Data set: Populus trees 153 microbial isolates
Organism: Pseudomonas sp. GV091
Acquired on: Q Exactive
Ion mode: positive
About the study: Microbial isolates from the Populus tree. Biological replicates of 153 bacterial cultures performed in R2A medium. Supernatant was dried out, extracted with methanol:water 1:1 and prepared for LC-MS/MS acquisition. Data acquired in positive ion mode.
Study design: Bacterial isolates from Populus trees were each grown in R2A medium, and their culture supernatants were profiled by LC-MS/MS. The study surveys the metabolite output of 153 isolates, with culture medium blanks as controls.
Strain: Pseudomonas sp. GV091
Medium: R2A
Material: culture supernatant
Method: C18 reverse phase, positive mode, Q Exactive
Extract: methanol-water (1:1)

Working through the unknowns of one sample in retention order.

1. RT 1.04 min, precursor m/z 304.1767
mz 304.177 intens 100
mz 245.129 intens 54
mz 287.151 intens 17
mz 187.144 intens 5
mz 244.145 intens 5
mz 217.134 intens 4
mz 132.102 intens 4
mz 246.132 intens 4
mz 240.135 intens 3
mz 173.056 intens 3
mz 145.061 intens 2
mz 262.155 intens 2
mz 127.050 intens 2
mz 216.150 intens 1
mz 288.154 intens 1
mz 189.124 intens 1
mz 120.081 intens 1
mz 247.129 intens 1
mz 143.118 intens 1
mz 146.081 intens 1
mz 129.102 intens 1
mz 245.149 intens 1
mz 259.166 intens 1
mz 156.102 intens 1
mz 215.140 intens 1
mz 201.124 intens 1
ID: [M+H]+ of C15H21N5O2; a weak lead is N=C(N)NCCCC1NC(=O)C(Cc2ccccc2)NC1=O or something close to it. Class: Carboxylic acids and derivatives. Estimated probability 0.63.
Chance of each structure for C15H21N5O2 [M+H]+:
- N=C(N)NCCCC1NC(=O)C(Cc2ccccc2)NC1=O, p=0.63
- not listed, p=0.37
Fragment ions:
- 132.102: C6H14NO2+
- 187.144: C9H19N2O2+
- 217.134: C13H17N2O+ loss of C2H5N3O
- 244.145: C14H18N3O+ loss of CH4N2O
- 245.129: C14H17N2O2+ loss of CH5N3
- 287.151: C15H19N4O2+ loss of NH3
- 304.177: C15H22N5O2+ (precursor)

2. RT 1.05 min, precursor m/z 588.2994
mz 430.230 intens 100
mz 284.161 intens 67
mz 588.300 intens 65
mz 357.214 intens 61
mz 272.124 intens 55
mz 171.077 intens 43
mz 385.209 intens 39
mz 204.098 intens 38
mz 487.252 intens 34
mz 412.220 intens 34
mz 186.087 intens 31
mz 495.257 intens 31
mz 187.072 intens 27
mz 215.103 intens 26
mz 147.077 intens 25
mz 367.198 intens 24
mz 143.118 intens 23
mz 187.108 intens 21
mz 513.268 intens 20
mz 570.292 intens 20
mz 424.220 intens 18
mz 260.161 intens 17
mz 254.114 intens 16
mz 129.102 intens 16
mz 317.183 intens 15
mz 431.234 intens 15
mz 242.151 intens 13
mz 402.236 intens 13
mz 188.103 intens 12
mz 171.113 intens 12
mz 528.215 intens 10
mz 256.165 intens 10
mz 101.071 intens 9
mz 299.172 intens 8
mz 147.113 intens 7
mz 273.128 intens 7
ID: Mass differences fit C2H5NO2 to 513.268. Small ions: 171.113 C8H15N2O2+, 171.077 C7H11N2O3+, 147.113 C6H15N2O2+, 147.077 C5H11N2O3+, 143.118 C7H15N2O+, 129.102 C6H13N2O+, 101.071 C4H9N2O+. No formula scored well. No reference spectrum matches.

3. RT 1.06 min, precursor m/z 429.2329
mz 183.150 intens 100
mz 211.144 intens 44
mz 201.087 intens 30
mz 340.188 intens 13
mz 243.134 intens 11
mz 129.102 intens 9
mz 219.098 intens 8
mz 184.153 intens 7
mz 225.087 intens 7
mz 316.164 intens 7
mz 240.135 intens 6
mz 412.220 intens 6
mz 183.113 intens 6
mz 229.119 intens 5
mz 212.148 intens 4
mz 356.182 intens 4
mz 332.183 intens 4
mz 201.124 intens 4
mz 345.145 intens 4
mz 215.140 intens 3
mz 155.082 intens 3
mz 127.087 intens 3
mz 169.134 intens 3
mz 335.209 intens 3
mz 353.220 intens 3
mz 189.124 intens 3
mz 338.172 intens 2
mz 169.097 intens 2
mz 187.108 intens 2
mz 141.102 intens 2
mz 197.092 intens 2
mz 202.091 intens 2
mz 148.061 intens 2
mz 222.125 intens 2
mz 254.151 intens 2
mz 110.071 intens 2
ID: Likely formula C19H32N4O7 ([M+H]+, ion C19H33N4O7+). Estimated probability 0.73.
Fragment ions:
- 129.102: C6H13N2O+
- 183.113: C9H15N2O2+
- 183.150: C10H19N2O+
- 201.087: C8H13N2O4+
- 211.144: C11H19N2O2+
- 219.098: C8H15N2O5+
- 225.087: C10H13N2O4+
- 229.119: C10H17N2O4+
- 240.135: C11H18N3O3+
- 243.134: C11H19N2O4+
- 340.188: C16H26N3O5+ loss of C3H7NO2
- 356.182: C16H26N3O6+ loss of C3H7NO

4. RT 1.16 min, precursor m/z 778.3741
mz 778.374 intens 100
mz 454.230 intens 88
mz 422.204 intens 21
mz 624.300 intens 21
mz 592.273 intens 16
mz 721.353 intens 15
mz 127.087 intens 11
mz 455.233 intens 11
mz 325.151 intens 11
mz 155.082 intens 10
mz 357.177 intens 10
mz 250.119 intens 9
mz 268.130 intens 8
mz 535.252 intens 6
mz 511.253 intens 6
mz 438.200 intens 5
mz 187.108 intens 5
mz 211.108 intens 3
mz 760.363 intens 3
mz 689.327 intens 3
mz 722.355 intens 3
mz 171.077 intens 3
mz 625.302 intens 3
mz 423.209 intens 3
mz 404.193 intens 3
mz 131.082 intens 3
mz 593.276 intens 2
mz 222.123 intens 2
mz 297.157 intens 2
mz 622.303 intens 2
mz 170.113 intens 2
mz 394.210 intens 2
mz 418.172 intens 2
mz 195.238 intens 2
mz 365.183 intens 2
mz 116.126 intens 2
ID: Likely formula C34H51N9O12 ([M+H]+, ion C34H52N9O12+). Estimated probability 0.89.
Chance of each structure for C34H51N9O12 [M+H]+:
- CC(NC(=O)C1CCCN1C(=O)CNC(=O)C1CC(O)CN1C(=O)C1CCCN1C(=O)CNC(=O)C1CC(O)CN1C(=O)C1CCCN1C(=O)CN)C(=O)O (in silico), p=0.12
- not listed, p=0.88
Fragment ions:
- 127.087: C6H11N2O+
- 155.082: C7H11N2O2+
- 187.108: C8H15N2O3+
- 250.119: C12H16N3O3+
- 592.273: C26H38N7O9+
- 721.353: C32H49N8O11+ loss of C2H3NO
- 778.374: C34H52N9O12+ (precursor)

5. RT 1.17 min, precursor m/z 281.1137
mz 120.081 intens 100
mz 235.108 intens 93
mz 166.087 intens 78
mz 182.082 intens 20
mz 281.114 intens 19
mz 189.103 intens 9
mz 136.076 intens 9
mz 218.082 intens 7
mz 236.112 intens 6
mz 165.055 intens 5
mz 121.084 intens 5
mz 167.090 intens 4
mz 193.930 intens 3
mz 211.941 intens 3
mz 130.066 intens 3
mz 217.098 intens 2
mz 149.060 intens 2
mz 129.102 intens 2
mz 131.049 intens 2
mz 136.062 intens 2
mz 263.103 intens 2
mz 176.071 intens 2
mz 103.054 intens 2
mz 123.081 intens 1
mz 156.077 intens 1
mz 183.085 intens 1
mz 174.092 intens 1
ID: Likely Asp-Phe, NC(CC(=O)O)C(=O)NC(Cc1ccccc1)C(=O)O or a close isomer (C13H16N2O5, [M+H]+). Estimated probability 0.85.
Chance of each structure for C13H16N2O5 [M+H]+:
- beta-aspartyl-phenylalanine, NC(CC(=O)NC(Cc1ccccc1)C(=O)O)C(=O)O, p=0.30
- Asp-Phe, NC(CC(=O)O)C(=O)NC(Cc1ccccc1)C(=O)O, p=0.15
- not listed, p=0.55
Fragment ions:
- 120.081: C8H10N+
- 136.076: C8H10NO+
- 165.055: C9H9O3+
- 166.087: C9H12NO2+
- 182.082: C9H12NO3+ loss of C4H5NO2
- 189.103: C11H13N2O+ loss of C2H4O4
- 218.082: C12H12NO3+ loss of CH5NO2
- 235.108: C12H15N2O3+ loss of CH2O2
- 281.114: C13H17N2O5+ (precursor)

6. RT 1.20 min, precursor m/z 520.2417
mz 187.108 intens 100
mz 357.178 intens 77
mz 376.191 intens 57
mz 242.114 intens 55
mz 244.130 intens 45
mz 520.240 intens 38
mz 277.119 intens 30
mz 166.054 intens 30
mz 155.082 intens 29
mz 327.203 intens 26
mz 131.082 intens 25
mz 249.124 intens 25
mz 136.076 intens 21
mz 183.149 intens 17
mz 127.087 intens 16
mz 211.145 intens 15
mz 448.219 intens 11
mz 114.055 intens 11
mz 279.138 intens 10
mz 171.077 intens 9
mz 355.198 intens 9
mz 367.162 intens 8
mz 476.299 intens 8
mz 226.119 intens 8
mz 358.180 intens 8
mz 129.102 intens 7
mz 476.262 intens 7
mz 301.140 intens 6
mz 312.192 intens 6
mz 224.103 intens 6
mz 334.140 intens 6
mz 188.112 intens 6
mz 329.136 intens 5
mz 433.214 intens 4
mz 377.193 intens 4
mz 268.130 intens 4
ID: Likely formula C24H33N5O8 ([M+H]+, ion C24H34N5O8+). This scan alone may not settle the call. Estimated probability 0.74.
Fragment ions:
- 114.055: C5H8NO2+
- 127.087: C6H11N2O+
- 129.102: C6H13N2O+
- 131.082: C5H11N2O2+
- 136.076: C8H10NO+
- 155.082: C7H11N2O2+
- 166.054: C11H6N2+•
- 171.077: C7H11N2O3+
- 183.149: C10H19N2O+
- 187.108: C8H15N2O3+
- 211.145: C11H19N2O2+
- 224.103: C10H14N3O3+
- 226.119: C10H16N3O3+
- 242.114: C10H16N3O4+
- 244.130: C10H18N3O4+
- 249.124: C13H17N2O3+
- 268.130: C12H18N3O4+
- 277.119: C14H17N2O4+
- 279.138: C19H19O2+
- 301.140: C13H21N2O6+
- 312.192: C15H26N3O4+
- 327.203: C15H27N4O4+
- 329.136: C14H21N2O7+
- 334.140: C16H20N3O5+
- 355.198: C16H27N4O5+
- 357.178: C15H25N4O6+
- 367.162: C16H23N4O6+
- 376.191: C22H24N4O2+•
- 448.219: C21H30N5O6+ loss of C3H4O2
- 520.240: C24H34N5O8+ (precursor)

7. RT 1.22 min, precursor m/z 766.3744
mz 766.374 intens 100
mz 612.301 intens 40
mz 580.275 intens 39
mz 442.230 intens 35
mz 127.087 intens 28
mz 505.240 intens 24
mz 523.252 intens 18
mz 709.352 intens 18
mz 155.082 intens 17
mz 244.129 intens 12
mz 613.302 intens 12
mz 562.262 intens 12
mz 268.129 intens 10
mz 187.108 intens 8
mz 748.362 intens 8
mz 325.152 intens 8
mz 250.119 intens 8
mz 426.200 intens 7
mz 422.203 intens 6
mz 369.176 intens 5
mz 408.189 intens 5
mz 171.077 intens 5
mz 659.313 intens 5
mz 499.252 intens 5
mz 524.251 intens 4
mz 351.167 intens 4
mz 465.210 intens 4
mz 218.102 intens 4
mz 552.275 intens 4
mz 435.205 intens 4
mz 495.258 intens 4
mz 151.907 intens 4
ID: Tentative composition C33H52N9O12+. Estimated probability 0.78.
Fragment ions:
- 127.087: C6H11N2O+
- 155.082: C7H11N2O2+
- 171.077: C7H11N2O3+
- 187.108: C8H15N2O3+
- 218.102: C9H16NO5+
- 244.129: C10H18N3O4+
- 250.119: C12H16N3O3+
- 268.129: C12H18N3O4+
- 369.176: C15H29O10+
- 709.352: C31H49N8O11+ loss of C2H3NO
- 748.362: C33H50N9O11+ loss of H2O
- 766.374: C33H52N9O12+ (precursor)

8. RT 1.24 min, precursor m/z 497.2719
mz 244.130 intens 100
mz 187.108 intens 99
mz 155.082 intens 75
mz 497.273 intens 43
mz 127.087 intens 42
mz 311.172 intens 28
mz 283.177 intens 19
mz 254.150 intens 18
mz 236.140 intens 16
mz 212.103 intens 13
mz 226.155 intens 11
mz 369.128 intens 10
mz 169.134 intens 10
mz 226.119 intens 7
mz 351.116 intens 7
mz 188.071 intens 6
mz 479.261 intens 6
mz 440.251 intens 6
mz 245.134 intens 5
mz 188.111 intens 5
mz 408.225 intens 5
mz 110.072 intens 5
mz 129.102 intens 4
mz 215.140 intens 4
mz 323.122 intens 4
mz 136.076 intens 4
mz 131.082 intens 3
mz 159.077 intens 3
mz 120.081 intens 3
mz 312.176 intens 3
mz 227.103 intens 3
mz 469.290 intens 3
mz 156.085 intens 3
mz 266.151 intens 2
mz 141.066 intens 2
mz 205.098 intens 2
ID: Likely CC(NC(=O)C1CCCN1C(=O)CNC(=O)C(NC(=O)C1CCCN1C(=O)CN)C(C)C)C(=O)O or a close isomer (C22H36N6O7, [M+H]+). Class: Polypeptides. Estimated probability 0.74.
Chance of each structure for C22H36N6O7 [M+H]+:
- CC(NC(=O)C1CCCN1C(=O)CNC(=O)C(NC(=O)C1CCCN1C(=O)CN)C(C)C)C(=O)O, p=0.74
- not listed, p=0.26
Fragment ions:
- 110.072: C5H8N3+
- 127.087: C6H11N2O+
- 129.102: C6H13N2O+
- 155.082: C7H11N2O2+
- 169.134: C9H17N2O+
- 187.108: C8H15N2O3+
- 188.071: C11H10NO2+
- 212.103: C9H14N3O3+
- 215.140: C10H19N2O3+
- 226.119: C10H16N3O3+
- 226.155: C11H20N3O2+
- 236.140: C12H18N3O2+
- 244.130: C10H18N3O4+
- 254.150: C12H20N3O3+
- 283.177: C13H23N4O3+
- 311.172: C14H23N4O4+
- 369.128: C14H19N5O7+•
- 408.225: C19H30N5O5+ loss of C3H7NO2
- 440.251: C20H34N5O6+ loss of C2H3NO
- 479.261: C22H35N6O6+ loss of H2O
- 497.273: C22H37N6O7+ (precursor)
